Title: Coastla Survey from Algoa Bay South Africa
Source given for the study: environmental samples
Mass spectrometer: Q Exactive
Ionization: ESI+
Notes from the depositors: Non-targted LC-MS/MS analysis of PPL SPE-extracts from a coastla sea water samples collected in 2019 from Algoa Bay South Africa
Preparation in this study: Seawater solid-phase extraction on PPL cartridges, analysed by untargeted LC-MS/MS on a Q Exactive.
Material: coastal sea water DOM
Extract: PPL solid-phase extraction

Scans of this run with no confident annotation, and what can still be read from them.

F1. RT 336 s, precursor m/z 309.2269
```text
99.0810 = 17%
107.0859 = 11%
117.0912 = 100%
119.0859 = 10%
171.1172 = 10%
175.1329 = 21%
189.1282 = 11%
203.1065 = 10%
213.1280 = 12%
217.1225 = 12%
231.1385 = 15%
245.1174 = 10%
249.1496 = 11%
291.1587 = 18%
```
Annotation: Ion C15H33O6+, likely [M+H]+ of C15H32O6; structure open. Confidence 0.80.
Peaks: 99.0810 C6H11O+ | 107.0859 C8H11+ | 117.0912 C6H13O2+ loss of C9H20O4 | 119.0859 C9H11+ loss of C6H22O6 | 175.1329 C9H19O3+ loss of C6H14O3
Ranked candidates for C15H32O6 [M+H]+: PPG (5), CC(O)COC(C)COC(C)COC(C)COC(C)CO (22%) | CC(O)COC(C)COCC(C)OCC(C)OCC(C)O (5%) | CC(O)COCC(C)OC(C)COCC(C)OC(C)CO (4%) | none of these (69%)

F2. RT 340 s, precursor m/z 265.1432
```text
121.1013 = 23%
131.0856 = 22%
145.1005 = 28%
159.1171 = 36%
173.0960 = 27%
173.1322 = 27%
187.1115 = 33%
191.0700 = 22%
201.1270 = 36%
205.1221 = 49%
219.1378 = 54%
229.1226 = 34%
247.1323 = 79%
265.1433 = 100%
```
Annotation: The ion is C15H21O4+. Confidence 1.00.
Peaks: 121.1013 C9H13+ loss of C6H8O4 | 131.0856 C10H11+ loss of C5H10O4 | 159.1171 C12H15+ loss of C3H6O4 | 173.0960 C12H13O+ loss of C3H8O3 | 173.1322 C13H17+ loss of C2H4O4 | 187.1115 C13H15O+ loss of C2H6O3 | 191.0700 C11H11O3+ loss of C4H10O | 201.1270 C14H17O+ loss of CH2O2 + H2O | 205.1221 C13H17O2+ loss of C2H4O2 | 219.1378 C14H19O2+ loss of CH2O2 | 229.1226 C15H17O2+ loss of 2 H2O | 265.1433 precursor
Ranked candidates: artemisinin, CC1CCC2C(C)C(=O)OC3OC4(C)CCC1C32OO4 as [M+H-H2O]+ (27%) | CC1=CC(O)C23OC2(C)CCC2C(C)C(=O)OC2C13 as [M+H]+ (3%) | none of these (70%)

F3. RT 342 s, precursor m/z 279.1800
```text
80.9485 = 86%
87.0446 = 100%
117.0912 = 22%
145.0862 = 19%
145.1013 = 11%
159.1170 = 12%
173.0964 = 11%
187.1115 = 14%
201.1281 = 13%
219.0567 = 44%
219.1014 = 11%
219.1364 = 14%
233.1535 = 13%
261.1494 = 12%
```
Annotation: Tentative composition C13H27O6+. This scan alone may not settle the call.

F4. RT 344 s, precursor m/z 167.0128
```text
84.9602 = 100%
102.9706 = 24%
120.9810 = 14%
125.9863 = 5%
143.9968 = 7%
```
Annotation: Likely inorganic or metal-containing ion. Confidence 0.80.

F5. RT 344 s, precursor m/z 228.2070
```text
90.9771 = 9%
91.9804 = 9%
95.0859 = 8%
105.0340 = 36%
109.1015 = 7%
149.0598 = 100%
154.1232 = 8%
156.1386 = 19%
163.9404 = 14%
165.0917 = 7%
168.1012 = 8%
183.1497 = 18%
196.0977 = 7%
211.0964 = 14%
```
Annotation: Tentative composition C12H26N3O+. This spectrum alone may not be enough to confirm it.

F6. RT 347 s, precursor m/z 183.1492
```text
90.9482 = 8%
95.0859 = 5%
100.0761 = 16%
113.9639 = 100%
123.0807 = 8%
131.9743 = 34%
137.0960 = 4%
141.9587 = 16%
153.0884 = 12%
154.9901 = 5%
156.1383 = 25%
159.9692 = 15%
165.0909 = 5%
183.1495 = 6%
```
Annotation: Tentative composition C10H19N2O+. This scan alone may not settle the call. Some main peaks are unassigned, so the spectrum may be mixed.

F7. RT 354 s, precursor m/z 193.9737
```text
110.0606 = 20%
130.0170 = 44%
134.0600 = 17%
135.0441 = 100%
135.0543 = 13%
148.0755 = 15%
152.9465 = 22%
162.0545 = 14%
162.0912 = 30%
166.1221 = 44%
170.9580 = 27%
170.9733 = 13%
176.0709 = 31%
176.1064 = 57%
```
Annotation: No confident formula. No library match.

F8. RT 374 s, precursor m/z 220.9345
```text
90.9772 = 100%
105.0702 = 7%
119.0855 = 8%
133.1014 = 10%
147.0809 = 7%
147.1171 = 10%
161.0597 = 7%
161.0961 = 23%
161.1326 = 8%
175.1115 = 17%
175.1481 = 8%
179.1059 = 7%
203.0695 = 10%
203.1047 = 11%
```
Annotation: No confident formula. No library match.

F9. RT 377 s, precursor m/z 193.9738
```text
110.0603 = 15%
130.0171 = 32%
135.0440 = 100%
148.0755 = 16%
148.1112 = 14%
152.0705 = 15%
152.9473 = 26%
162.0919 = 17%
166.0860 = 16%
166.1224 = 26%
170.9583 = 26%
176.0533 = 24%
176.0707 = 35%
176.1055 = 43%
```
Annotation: No confident formula. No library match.

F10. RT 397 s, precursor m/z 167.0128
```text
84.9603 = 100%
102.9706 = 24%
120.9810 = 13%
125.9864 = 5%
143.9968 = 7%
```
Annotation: Likely inorganic or metal-containing ion. Confidence 0.80.

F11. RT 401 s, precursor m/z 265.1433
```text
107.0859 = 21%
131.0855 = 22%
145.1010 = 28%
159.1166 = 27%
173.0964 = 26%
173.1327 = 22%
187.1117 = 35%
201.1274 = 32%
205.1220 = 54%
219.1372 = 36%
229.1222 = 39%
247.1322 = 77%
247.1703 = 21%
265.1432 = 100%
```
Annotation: The ion is C15H21O4+. Confidence 1.00.
Peaks: 107.0859 C8H11+ loss of C7H10O4 | 131.0855 C10H11+ loss of C5H10O4 | 145.1010 C11H13+ loss of C4H8O4 | 159.1166 C12H15+ loss of C3H6O4 | 173.0964 C12H13O+ loss of C3H8O3 | 173.1327 C13H17+ loss of C2H4O4 | 187.1117 C13H15O+ loss of C2H6O3 | 201.1274 C14H17O+ loss of CH2O2 + H2O | 205.1220 C13H17O2+ loss of C2H4O2 | 229.1222 C15H17O2+ loss of 2 H2O | 265.1432 precursor
Ranked candidates: artemisinin, CC1CCC2C(C)C(=O)OC3OC4(C)CCC1C32OO4 as [M+H-H2O]+ (27%) | C=C1C(=O)OC2CC(C)C3CC(=O)OCC3(C)CC12 as [M+H]+ (5%) | none of these (68%)

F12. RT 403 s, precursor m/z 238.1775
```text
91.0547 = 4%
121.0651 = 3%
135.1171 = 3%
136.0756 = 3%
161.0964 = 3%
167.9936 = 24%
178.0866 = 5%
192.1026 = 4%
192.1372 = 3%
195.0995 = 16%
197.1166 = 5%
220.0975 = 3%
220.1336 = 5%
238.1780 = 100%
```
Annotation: The ion is C12H25NNaO2+. This ion alone may not settle the call.

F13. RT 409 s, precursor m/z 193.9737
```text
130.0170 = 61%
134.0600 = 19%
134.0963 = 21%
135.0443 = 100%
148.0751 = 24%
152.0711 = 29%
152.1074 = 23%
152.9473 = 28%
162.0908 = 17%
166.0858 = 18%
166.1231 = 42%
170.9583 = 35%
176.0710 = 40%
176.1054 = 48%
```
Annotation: No confident formula. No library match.

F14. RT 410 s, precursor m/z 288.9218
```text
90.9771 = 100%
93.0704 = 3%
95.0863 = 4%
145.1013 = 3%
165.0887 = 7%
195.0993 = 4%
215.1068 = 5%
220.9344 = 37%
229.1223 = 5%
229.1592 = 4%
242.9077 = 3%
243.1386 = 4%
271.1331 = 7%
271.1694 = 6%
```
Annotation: Likely inorganic or metal-containing ion. This scan alone may not settle the call. Confidence 0.78.

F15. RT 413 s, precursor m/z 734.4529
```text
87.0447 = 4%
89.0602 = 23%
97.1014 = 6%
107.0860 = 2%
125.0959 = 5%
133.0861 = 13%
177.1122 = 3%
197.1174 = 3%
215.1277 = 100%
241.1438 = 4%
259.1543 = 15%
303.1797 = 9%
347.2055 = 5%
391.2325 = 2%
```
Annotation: Ion C33H68NO16+, likely [M+NH4]+ of C33H64O16; structure open. Confidence 0.87.
Peaks: 89.0602 C4H9O2+ | 97.1014 C7H13+ | 125.0959 C8H13O+ | 133.0861 C6H13O3+ | 215.1277 C11H19O4+ | 259.1543 C13H23O5+

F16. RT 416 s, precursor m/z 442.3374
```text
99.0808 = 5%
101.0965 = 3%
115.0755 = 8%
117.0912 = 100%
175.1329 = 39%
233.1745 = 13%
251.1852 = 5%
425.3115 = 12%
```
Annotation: Likely PPG (7), CC(O)COC(C)COC(C)COC(C)COC(C)COC(C)COC(C)CO (C21H44O8, [M+NH4]+). Likely class: Organooxygen compounds. Confidence 0.76.
Peaks: 99.0808 C6H11O+ | 115.0755 C6H11O2+ | 117.0912 C6H13O2+ | 175.1329 C9H19O3+ | 233.1745 C12H25O4+ | 251.1852 C12H27O5+ loss of C9H21NO3 | 425.3115 C21H45O8+ loss of NH3
Ranked candidates for C21H44O8 [M+NH4]+: PPG (7), CC(O)COC(C)COC(C)COC(C)COC(C)COC(C)COC(C)CO (76%) | CC(O)COCC(C)OCC(C)OCC(C)OCC(C)OCC(C)OCC(C)O (4%) | none of these (20%)

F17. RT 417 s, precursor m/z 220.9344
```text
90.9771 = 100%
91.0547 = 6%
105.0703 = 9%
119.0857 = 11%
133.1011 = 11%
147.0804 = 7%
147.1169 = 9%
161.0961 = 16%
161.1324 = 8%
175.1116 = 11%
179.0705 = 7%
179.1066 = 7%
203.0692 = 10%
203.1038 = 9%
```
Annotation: No confident formula. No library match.

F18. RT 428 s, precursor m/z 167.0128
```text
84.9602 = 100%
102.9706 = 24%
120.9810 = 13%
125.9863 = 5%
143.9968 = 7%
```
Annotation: Likely inorganic or metal-containing ion. Confidence 0.80.

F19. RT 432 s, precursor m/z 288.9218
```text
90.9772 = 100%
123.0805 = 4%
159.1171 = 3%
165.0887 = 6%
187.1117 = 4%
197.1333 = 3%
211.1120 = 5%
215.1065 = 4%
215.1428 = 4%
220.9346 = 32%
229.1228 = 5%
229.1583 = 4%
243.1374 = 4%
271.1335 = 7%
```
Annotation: Likely inorganic or metal-containing ion. This scan alone may not settle the call. Confidence 0.78.

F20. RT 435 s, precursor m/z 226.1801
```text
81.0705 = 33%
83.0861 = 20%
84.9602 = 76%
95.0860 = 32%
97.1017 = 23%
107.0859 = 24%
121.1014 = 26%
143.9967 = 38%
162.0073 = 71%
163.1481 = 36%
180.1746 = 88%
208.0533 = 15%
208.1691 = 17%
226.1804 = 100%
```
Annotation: Tentative composition C13H24NO2+. Confidence 0.80.
Peaks: 81.0705 C6H9+ loss of C7H15NO2 | 83.0861 C6H11+ loss of C7H13NO2 | 95.0860 C7H11+ loss of C6H13NO2 | 97.1017 C7H13+ loss of C6H11NO2 | 107.0859 C8H11+ loss of C5H13NO2 | 121.1014 C9H13+ loss of C4H11NO2 | 163.1481 C12H19+ loss of CH5NO2 | 180.1746 C12H22N+ loss of CH2O2 | 226.1804 precursor

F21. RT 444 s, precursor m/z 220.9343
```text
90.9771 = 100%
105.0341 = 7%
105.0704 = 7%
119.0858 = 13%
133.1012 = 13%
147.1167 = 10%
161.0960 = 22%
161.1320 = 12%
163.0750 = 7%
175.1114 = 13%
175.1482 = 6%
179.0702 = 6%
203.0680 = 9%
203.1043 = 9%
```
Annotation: No confident formula. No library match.

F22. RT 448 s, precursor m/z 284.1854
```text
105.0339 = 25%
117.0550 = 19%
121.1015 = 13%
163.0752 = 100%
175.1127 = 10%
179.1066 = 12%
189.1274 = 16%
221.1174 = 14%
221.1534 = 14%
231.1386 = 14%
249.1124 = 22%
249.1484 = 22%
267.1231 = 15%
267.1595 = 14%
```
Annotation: Tentative composition C15H26NO4+. Confidence 0.83.
Peaks: 105.0339 C7H5O+ loss of C8H21NO3 | 117.0550 C5H9O3+ loss of C10H17NO | 121.1015 C9H13+ loss of C6H13NO4 | 175.1127 C12H15O+ loss of C3H11NO3 | 179.1066 C11H15O2+ loss of C4H11NO2 | 189.1274 C13H17O+ loss of C2H9NO3 | 221.1174 C13H17O3+ loss of C2H9NO | 221.1534 C14H21O2+ loss of CH5NO2 | 231.1386 C15H19O2+ loss of 2 H2O + NH3 | 249.1484 C15H21O3+ loss of H2O + NH3 | 267.1595 C15H23O4+ loss of NH3

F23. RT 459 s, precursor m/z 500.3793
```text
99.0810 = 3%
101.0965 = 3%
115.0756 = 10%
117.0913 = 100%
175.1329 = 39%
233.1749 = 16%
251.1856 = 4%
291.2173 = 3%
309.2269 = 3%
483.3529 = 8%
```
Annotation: Likely PPG (8), CC(O)COC(C)COC(C)COC(C)COC(C)COC(C)COC(C)COC(C)CO (C24H50O9, [M+NH4]+). Likely class: Organooxygen compounds. Confidence 0.77.
Peaks: 115.0756 C6H11O2+ | 117.0913 C6H13O2+ | 175.1329 C9H19O3+ | 233.1749 C12H25O4+ | 251.1856 C12H27O5+ | 483.3529 C24H51O9+ loss of NH3
Ranked candidates for C24H50O9 [M+NH4]+: PPG (8), CC(O)COC(C)COC(C)COC(C)COC(C)COC(C)COC(C)COC(C)CO (77%) | OCCCOCCCOCCCOCCCOCCCOCCCOCCCOCCCO (5%) | CC(O)COC(C)COC(C)COC(C)COCC(C)OCC(C)OCC(C)OCC(C)O (4%) | none of these (14%)

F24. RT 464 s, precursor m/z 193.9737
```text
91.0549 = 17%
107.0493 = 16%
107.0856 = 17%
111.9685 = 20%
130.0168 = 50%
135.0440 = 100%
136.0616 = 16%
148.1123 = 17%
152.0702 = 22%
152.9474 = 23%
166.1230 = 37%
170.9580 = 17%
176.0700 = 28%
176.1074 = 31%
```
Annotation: No confident formula. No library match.

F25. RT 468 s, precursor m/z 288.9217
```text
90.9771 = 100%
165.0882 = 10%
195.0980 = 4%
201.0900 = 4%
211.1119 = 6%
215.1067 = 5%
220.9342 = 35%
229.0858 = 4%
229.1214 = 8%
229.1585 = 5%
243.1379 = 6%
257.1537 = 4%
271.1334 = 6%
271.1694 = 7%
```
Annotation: Likely inorganic or metal-containing ion. This scan alone may not settle the call. Confidence 0.78.

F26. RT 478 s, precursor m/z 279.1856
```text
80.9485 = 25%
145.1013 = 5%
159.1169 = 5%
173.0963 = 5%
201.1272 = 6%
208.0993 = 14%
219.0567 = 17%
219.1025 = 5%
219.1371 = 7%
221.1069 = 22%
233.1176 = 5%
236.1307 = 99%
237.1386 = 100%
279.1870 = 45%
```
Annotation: Ion C19H23N2+, likely [M+H]+ of C19H22N2; structure open. Confidence 0.86.
Peaks: 145.1013 C11H13+ loss of C8H10N2 | 159.1169 C12H15+ loss of C7H8N2 | 208.0993 C14H12N2+• | 221.1069 C15H13N2+ loss of C4H10 | 236.1307 C16H16N2+• | 237.1386 C16H17N2+ loss of C3H6 | 279.1870 precursor
Ranked candidates for C19H22N2 [M+H]+: CCN(c1ccc(-c2cc3ccccc3[nH]2)cc1)C(C)C (in silico) (10%) | none of these (90%)

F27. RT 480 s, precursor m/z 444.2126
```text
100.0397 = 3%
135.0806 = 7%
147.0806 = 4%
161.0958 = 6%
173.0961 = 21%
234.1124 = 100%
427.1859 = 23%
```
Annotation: Likely CC(C)(c1ccc(OCC2CNC(=O)O2)cc1)c1ccc(OCC2CNC(=O)O2)cc1 (C23H26N2O6, [M+NH4]+). Likely class: Benzene and substituted derivatives. Confidence 0.73.
Peaks: 135.0806 C9H11O+ | 147.0806 C10H11O+ | 161.0958 C11H13O+ | 173.0961 C12H13O+ | 234.1124 C13H16NO3+
Ranked candidates for C23H26N2O6 [M+NH4]+: CC(C)(c1ccc(OCC2CNC(=O)O2)cc1)c1ccc(OCC2CNC(=O)O2)cc1 (73%) | none of these (27%)

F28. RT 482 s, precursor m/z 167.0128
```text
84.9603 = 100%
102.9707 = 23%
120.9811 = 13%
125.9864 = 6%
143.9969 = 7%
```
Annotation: Likely inorganic or metal-containing ion. Confidence 0.80.

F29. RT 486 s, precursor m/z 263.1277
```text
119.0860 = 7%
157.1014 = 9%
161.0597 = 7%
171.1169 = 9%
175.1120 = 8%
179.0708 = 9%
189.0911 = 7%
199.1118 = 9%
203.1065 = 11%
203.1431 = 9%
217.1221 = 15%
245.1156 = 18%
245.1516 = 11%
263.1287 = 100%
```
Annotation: The ion is C15H19O4+. Confidence 1.00.
Peaks: 119.0860 C9H11+ loss of C6H8O4 | 157.1014 C12H13+ loss of C3H6O4 | 161.0597 C10H9O2+ loss of C5H10O2 | 171.1169 C13H15+ loss of C2H4O4 | 175.1120 C12H15O+ loss of C3H4O3 | 179.0708 C10H11O3+ loss of C5H8O | 189.0911 C12H13O2+ loss of C3H6O2 | 199.1118 C14H15O+ loss of CH2O2 + H2O | 203.1065 C13H15O2+ loss of C2H4O2 | 217.1221 C14H17O2+ loss of CH2O2 | 263.1287 precursor
